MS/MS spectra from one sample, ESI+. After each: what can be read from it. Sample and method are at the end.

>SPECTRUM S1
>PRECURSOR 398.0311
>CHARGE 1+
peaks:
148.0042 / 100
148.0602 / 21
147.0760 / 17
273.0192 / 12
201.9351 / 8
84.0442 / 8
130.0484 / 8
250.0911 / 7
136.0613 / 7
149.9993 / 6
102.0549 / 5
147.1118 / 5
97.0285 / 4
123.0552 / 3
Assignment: Unassigned. Elutes at 0.7 min.

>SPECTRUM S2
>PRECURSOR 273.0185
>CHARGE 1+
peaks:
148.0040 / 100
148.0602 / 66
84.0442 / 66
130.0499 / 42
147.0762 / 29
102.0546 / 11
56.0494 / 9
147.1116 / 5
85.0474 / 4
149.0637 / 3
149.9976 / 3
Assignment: No annotation. Elutes at 0.7 min.

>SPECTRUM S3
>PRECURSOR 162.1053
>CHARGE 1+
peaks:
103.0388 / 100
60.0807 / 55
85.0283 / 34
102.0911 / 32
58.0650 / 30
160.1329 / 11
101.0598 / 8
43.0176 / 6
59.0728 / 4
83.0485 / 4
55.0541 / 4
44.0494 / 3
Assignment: Unassigned. Elutes at 0.8 min.

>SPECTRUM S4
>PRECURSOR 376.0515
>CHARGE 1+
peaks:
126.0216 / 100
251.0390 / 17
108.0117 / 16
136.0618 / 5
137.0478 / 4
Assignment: Ranked ion formulas (unconfirmed): C12H15N3O9P+ (90% of fragment height). If right, neutral C12H14N3O9P, [M+H]+. Elutes at 0.8 min.

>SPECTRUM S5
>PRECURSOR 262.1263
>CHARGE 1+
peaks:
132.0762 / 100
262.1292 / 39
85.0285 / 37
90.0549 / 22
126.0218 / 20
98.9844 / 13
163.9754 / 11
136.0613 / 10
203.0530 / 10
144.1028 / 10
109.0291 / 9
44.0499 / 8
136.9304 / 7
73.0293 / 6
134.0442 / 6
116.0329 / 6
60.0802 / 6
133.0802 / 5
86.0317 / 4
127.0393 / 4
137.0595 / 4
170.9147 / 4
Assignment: Best ion formula, uncertain: C11H20NO6+. Much of the strong signal is not assigned to this ion. Elutes at 0.8 min.

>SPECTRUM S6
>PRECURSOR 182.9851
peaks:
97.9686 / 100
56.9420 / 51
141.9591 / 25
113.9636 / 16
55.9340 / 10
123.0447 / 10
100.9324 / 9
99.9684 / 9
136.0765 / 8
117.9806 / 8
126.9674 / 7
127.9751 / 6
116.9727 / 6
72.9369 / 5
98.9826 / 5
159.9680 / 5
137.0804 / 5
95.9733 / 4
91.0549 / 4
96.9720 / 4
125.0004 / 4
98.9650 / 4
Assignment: Likely inorganic or metal-containing ion. Estimated probability 0.80. Elutes at 1.3 min.

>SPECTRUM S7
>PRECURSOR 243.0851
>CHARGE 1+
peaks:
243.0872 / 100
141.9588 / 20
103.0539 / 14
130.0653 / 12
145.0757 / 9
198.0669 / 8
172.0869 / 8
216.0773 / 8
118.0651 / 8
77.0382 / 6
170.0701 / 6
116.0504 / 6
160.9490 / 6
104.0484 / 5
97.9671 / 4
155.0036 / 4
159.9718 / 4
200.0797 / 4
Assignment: Precursor loses HNCO to 200.0797. Elutes at 4.8 min.

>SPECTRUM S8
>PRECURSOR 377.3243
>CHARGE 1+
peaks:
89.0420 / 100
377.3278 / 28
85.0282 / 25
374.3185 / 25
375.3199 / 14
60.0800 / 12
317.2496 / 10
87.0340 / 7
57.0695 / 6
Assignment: No annotation. Elutes at 7.7 min.

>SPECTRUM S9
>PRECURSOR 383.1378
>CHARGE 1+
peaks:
327.0775 / 100 <C18H16O4P+ loss of C4H8>
383.1394 / 94 <C22H24O4P+ (precursor)>
328.0818 / 18
152.0601 / 14
153.0687 / 13 <C12H9+>
57.0696 / 13 <C4H9+>
215.0265 / 9
251.0451 / 9 <C12H12O4P+ loss of C10H12>
77.0375 / 6 <C6H5+>
233.0373 / 5
228.0915 / 4
216.0290 / 4
168.0574 / 4
Assignment: [M+H]+ of C22H23O4P; a weak lead is (2-tert-butylphenyl) diphenyl phosphate, CC(C)(C)c1ccccc1OP(=O)(Oc1ccccc1)Oc1ccccc1 or something close to it. Estimated probability 0.50. Elutes at 9.4 min.
Structure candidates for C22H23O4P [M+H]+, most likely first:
(2-tert-butylphenyl) diphenyl phosphate, CC(C)(C)c1ccccc1OP(=O)(Oc1ccccc1)Oc1ccccc1 0.31
(4-tert-butylphenyl) diphenyl phosphate, CC(C)(C)c1ccc(OP(=O)(Oc2ccccc2)Oc2ccccc2)cc1 0.22
something else 0.47

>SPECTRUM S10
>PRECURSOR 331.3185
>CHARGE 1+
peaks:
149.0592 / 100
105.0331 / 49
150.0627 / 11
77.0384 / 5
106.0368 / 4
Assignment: Best ion formula, uncertain: C20H43O3+. Elutes at 11.0 min.

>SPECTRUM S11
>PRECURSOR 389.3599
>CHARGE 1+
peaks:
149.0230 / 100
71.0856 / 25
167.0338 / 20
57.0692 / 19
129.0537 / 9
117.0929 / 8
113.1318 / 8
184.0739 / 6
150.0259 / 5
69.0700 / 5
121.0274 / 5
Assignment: No annotation. Elutes at 11.2 min.

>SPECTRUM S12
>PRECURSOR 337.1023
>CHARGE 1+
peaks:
337.1042 / 100 <C18H18NaO5+ (precursor)>
321.3148 / 3
83.0856 / 2 <C6H11+>
81.0697 / 2 <C6H9+>
57.0695 / 2 <C4H9+>
97.1011 / 2 <C7H13+>
95.0862 / 2 <C7H11+>
111.1168 / 1
69.0702 / 1 <C5H9+>
135.1166 / 1 <C10H15+>
303.3038 / 1
100.0755 / 1
71.0861 / 1 <C5H11+>
114.0907 / 1
128.1063 / 1
322.3200 / 1
109.1012 / 1 <C8H13+>
149.1313 / 1
240.2341 / 1
226.2155 / 1
150.0634 / 1
151.0644 / 1
Assignment: Ion formula C18H18NaO5+; adduct and structure open. Another ion of the same compound would help confirm this. Estimated probability 0.98. Elutes at 11.3 min.

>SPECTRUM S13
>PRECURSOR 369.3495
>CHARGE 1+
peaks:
369.3513 / 100 <C27H45+ (precursor)>
147.1168 / 49 <C11H15+>
367.1415 / 36
161.1315 / 34 <C12H17+>
366.1375 / 32
109.1010 / 29 <C8H13+>
95.0850 / 27 <C7H11+>
93.0694 / 16 <C7H9+>
105.0684 / 15
81.0692 / 15 <C6H9+>
57.0694 / 13 <C4H9+>
135.1154 / 13
243.2082 / 13
273.2613 / 12
97.1009 / 12 <C7H13+>
247.2389 / 12
175.1487 / 12 <C13H19+ loss of C14H26>
121.1006 / 12 <C9H13+>
119.0851 / 12 <C9H11+>
107.0858 / 12 <C8H11+>
215.1784 / 11 <C16H23+ loss of C11H22>
123.1175 / 11 <C9H15+>
Assignment: Ion formula C27H45+; adduct and structure open. A better scan would help confirm this. Estimated probability 0.98. Elutes at 12.3 min.
Structure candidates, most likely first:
Cholesterol, CC(C)CCCC(C)C1CCC2C3CC=C4CC(O)CCC4(C)C3CCC12C as [M+H-H2O]+ 0.23
5-beta-cholestan-3-beta,6-beta-diol, CC(C)CCCC(C)C1CCC2C3CC(O)C4CC(O)CCC4(C)C3CCC12C as [M+H-2H2O]+ 0.09
5beta-cholestane-3alpha,7alpha-diol, CC(C)CCCC(C)C1CCC2C3C(O)CC4CC(O)CCC4(C)C3CCC12C as [M+H-2H2O]+ 0.09
CC(C)CCCC(C)C1CCC2C3CC(O)C4=CCCCC4(C)C3CCC12C as [M+H-H2O]+ 0.05
9,10-seco-5,7,10(19)-cholestatriene, C=C1CCCCC1=CC=C1CCCC2(C)C1CCC2C(C)CCCC(C)C as [M+H]+ 0.04
something else 0.50

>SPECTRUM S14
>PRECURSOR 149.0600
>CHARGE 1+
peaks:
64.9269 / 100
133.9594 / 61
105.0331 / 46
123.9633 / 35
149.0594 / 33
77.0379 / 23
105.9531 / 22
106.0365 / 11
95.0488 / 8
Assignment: Likely formula C9H8O2 ([M+H]+, ion C9H9O2+). Much of the strong signal is not assigned to this ion. Elutes at 13.7 min.

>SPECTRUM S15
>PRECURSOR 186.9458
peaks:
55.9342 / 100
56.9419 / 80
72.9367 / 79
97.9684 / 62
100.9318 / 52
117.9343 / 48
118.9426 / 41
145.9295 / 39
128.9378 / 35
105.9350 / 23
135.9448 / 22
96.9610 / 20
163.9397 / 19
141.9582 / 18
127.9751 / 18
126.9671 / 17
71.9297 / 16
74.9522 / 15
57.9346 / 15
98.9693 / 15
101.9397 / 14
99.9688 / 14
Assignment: Likely inorganic or metal-containing ion. Estimated probability 0.80. Elutes at 15.5 min.

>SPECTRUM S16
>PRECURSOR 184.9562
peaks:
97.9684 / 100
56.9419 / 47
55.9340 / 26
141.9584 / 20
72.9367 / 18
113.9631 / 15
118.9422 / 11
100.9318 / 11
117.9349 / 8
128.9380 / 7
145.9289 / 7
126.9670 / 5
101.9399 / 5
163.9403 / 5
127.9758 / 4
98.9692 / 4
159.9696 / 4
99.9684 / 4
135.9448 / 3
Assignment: Likely inorganic or metal-containing ion. Estimated probability 0.80. Elutes at 15.6 min.

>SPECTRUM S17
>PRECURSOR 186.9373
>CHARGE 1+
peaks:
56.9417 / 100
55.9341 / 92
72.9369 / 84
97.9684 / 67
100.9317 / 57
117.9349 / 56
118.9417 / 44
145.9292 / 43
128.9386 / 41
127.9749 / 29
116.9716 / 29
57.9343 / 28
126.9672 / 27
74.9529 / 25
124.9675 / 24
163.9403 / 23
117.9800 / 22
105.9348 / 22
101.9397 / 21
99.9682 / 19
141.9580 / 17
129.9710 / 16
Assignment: Likely inorganic or metal-containing ion. Estimated probability 0.65. Elutes at 16.1 min.

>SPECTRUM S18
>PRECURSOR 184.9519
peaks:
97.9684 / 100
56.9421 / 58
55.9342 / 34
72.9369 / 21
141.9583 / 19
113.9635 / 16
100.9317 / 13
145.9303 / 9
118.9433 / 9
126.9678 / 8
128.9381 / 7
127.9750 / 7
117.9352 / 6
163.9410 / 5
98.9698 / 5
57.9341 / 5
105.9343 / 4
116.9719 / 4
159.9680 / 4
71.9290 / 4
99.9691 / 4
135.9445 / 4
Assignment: Likely inorganic or metal-containing ion. Estimated probability 0.80. Elutes at 16.5 min.

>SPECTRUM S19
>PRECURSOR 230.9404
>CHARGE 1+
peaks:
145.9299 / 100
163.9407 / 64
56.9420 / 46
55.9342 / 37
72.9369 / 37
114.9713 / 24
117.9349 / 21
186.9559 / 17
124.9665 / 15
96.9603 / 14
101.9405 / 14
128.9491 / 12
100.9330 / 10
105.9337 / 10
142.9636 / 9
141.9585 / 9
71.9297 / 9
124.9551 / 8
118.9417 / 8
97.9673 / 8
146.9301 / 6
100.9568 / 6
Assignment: Likely inorganic or metal-containing ion. Estimated probability 0.65. Elutes at 16.6 min.

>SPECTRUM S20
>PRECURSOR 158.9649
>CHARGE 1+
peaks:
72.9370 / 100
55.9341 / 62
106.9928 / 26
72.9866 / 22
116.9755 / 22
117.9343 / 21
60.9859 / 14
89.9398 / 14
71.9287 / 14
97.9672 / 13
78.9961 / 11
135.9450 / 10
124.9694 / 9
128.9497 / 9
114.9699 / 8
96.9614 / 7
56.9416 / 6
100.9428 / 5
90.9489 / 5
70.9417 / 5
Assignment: Likely inorganic or metal-containing ion. Estimated probability 0.80. Elutes at 17.4 min.

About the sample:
Sample origin: Mus musculus
Instrument: impact II
Method: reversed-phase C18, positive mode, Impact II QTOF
Study: Analysis of dietary 13C6 isotope tracing through untargeted metabolomics - Reversephasepositive part
Tags: Kidney
